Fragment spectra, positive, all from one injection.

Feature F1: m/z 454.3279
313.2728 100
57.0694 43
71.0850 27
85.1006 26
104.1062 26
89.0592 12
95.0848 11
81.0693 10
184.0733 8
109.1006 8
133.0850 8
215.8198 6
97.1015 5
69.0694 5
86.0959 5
Tentative composition C22H49NO6P+. Estimated probability 0.87. RT 13.2 min.
Fragment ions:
57.0694 C4H9+
69.0694 C5H9+
71.0850 C5H11+
81.0693 C6H9+
85.1006 C6H13+
86.0959 C5H12N+
95.0848 C7H11+
97.1015 C7H13+
104.1062 C5H14NO+
109.1006 C8H13+

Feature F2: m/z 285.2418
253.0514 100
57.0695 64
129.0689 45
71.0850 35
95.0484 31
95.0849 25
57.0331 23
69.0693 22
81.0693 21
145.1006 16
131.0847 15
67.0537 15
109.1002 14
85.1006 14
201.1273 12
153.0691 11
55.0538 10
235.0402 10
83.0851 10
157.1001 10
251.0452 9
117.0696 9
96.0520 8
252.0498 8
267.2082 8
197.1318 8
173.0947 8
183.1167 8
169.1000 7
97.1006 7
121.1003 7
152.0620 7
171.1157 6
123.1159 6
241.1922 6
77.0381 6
Tentative composition C17H33O3+. Estimated probability 0.83. RT 13.2 min.
Fragment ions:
55.0538 C4H7+
57.0331 C3H5O+
57.0695 C4H9+
67.0537 C5H7+
69.0693 C5H9+
71.0850 C5H11+
77.0381 C6H5+
81.0693 C6H9+
83.0851 C6H11+
85.1006 C6H13+
95.0484 C6H7O+
95.0849 C7H11+
97.1006 C7H13+
109.1002 C8H13+
117.0696 C9H9+
121.1003 C9H13+
123.1159 C9H15+
131.0847 C10H11+
145.1006 C11H13+

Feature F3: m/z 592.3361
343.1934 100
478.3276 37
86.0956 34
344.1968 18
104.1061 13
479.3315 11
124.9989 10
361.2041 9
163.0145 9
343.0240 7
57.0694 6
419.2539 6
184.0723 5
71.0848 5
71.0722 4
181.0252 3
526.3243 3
Tentative composition C30H52NNaO7P+. This scan alone may not settle the call. RT 13.2 min.

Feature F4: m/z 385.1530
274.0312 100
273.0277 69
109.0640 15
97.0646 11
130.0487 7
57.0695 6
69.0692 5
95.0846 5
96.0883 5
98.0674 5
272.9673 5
[M+Na]+ of C20H27O4P; best candidate, uncertain: 2-Ethylhexyl diphenyl phosphate, CCCCC(CC)COP(=O)(Oc1ccccc1)Oc1ccccc1. Some main peaks are unassigned, so the spectrum may be mixed. RT 13.2 min.

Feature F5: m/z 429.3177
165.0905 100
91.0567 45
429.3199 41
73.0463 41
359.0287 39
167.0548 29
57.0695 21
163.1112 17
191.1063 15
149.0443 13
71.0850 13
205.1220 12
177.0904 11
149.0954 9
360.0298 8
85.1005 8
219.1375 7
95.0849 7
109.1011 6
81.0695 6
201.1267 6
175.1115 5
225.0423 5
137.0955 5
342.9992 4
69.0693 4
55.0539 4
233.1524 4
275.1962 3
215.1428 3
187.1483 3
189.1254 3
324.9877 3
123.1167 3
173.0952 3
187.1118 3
C24H45O6+; most likely C24H44O6 as [M+H]+. No structure assigned. Estimated probability 0.72. RT 13.2 min.
Chance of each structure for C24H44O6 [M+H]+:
Stearolac, CCCCCCCCCCCCCCCCCC(=O)OC(C)C(=O)OC(C)C(=O)O, p=29%
other, p=71%
Fragment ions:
57.0695 C4H9+
69.0693 C5H9+
71.0850 C5H11+
81.0695 C6H9+
85.1005 C6H13+
95.0849 C7H11+
109.1011 C8H13+
137.0955 C9H13O+
149.0443 C5H9O5+
149.0954 C10H13O+
163.1112 C11H15O+
165.0905 C10H13O2+
167.0548 C5H11O6+
177.0904 C11H13O2+
191.1063 C12H15O2+
201.1267 C14H17O+
429.3199 C24H45O6+ (precursor)

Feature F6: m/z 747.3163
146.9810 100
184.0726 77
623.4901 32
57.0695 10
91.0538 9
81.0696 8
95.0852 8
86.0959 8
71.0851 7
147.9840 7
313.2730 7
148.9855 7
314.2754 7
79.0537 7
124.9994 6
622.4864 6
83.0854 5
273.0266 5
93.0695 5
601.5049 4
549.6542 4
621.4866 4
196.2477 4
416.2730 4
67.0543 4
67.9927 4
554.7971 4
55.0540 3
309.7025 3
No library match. No confident formula. Fragments with one fitting formula: 95.0852 C7H11+, 91.0538 C7H7+, 86.0959 C5H12N+, 83.0854 C6H11+, 81.0696 C6H9+, 79.0537 C6H7+, 71.0851 C5H11+, 57.0695 C4H9+. RT 13.2 min.

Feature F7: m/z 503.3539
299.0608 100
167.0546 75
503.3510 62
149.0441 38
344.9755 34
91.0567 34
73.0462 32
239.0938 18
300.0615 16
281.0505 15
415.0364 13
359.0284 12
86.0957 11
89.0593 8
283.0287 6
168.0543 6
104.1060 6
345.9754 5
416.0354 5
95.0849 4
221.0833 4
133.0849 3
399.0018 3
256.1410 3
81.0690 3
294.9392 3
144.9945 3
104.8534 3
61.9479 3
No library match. No confident formula. Fragments with one fitting formula: 168.0543 C10H6N3+, 104.1060 C5H14NO+, 89.0593 C4H9O2+, 86.0957 C5H12N+. RT 13.2 min.

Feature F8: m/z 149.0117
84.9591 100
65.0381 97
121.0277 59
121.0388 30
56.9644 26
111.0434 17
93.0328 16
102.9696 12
Likely calcium adduct ion: CaC3H9O4+. This scan alone may not settle the call. Estimated probability 0.94. RT 13.2 min.

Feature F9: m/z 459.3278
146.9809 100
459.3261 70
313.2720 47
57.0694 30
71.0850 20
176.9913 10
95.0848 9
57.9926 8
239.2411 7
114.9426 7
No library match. No confident formula. Fragments with one fitting formula: 95.0848 C7H11+, 71.0850 C5H11+, 57.0694 C4H9+. RT 13.2 min.

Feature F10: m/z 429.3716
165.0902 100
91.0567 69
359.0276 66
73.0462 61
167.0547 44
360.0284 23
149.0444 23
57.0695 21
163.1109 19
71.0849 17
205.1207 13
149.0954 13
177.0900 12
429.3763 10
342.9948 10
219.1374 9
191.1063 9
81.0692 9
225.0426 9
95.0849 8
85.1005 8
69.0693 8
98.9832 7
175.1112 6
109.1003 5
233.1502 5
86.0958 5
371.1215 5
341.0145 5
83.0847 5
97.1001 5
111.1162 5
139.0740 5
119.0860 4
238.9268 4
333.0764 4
Tentative composition C29H49O2+. Some main peaks are unassigned, so the spectrum may be mixed. RT 13.2 min.

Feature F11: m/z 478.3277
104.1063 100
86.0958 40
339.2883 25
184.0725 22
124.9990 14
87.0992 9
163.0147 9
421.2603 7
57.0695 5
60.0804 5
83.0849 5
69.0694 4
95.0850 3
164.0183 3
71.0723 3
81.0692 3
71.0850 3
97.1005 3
C24H49NO6P+; most likely C24H48NO6P as [M+H]+. No structure assigned. Likely class: Glycerophospholipids. Estimated probability 0.89. RT 13.2 min.
Fragment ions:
57.0695 C4H9+
60.0804 C3H10N+
69.0694 C5H9+
83.0849 C6H11+
86.0958 C5H12N+
104.1063 C5H14NO+
124.9990 C2H6O4P+
163.0147 C5H8O4P+
184.0725 C5H15NO4P+

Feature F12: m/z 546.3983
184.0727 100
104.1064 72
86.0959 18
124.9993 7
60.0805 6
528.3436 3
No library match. No confident formula. Fragments with one fitting formula: 104.1064 C5H14NO+, 86.0959 C5H12N+, 60.0805 C3H10N+. RT 13.2 min.

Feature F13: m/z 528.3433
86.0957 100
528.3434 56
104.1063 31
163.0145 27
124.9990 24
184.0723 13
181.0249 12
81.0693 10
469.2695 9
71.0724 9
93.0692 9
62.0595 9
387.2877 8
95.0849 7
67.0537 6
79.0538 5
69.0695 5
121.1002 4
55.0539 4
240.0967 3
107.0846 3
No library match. Ranked ion formulas (unconfirmed): C28H51NO6P+ (score 0.60, explains 100%). If right, neutral C28H50NO6P, [M+H]+. Under C28H51NO6P+: assigned ions: 469.2695 C25H42O6P+, 387.2877 C25H39O3+, 184.0723 C5H15NO4P+, 181.0249 C5H10O5P+, 163.0145 C5H8O4P+, 124.9990 C2H6O4P+, 121.1002 C9H13+, 104.1063 C5H14NO+, 95.0849 C7H11+, 93.0692 C7H9+, 86.0957 C5H12N+, 81.0693 C6H9+, 79.0538 C6H7+, 69.0695 C5H9+, 67.0537 C5H7+, 62.0595 C2H8NO+. RT 13.2 min.

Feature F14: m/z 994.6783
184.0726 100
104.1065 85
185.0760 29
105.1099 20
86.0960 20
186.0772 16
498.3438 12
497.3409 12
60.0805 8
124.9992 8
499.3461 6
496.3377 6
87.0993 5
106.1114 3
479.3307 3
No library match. No confident formula. Fragments with one fitting formula: 104.1065 C5H14NO+, 86.0960 C5H12N+, 60.0805 C3H10N+. RT 13.2 min.

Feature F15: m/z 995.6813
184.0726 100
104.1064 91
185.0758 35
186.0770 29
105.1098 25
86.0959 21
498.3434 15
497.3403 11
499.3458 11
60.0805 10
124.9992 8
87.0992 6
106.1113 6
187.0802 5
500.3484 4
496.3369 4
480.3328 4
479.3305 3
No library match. No confident formula. Fragments with one fitting formula: 104.1064 C5H14NO+, 86.0959 C5H12N+, 60.0805 C3H10N+. RT 13.3 min.

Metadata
Organism or sample type: Homo sapiens
MS platform: Orbitrap Fusion Lumos
Preparation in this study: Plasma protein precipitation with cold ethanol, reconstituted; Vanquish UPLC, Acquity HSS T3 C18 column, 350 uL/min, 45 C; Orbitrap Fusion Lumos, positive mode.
Extract: cold ethanol protein precipitation
Method: C18 HSS T3, positive mode
Material: plasma (NIST RM 8231 suite)
Group: suite 3 material C
Project: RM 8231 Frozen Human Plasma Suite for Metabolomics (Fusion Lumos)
